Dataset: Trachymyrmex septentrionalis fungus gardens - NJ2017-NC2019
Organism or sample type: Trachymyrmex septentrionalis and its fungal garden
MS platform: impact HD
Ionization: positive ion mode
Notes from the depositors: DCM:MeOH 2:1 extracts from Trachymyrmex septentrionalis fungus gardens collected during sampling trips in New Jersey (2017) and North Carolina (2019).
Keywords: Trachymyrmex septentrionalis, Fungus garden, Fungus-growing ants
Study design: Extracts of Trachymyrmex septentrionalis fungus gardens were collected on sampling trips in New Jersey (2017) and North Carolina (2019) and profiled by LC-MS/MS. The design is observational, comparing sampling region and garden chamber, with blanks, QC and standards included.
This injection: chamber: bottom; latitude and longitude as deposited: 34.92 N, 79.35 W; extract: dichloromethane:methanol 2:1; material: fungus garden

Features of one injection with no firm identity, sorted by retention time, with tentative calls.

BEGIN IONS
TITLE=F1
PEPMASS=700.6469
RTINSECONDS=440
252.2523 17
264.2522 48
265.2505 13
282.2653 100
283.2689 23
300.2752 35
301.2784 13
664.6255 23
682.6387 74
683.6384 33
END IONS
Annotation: Tentative composition C42H86NO6+. A better scan would help confirm this. Some main peaks are unassigned, so the spectrum may be mixed.

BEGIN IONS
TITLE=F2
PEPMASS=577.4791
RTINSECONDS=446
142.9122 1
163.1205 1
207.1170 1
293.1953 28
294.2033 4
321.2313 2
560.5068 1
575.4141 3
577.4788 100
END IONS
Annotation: Tentative formulas, best first: C31H65N2O7+ 0.08.

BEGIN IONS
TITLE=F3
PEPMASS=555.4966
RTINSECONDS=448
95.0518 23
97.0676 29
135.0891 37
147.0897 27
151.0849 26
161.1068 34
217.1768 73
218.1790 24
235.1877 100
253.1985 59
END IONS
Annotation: By mass alone: 161.1068 C10H13N2+.
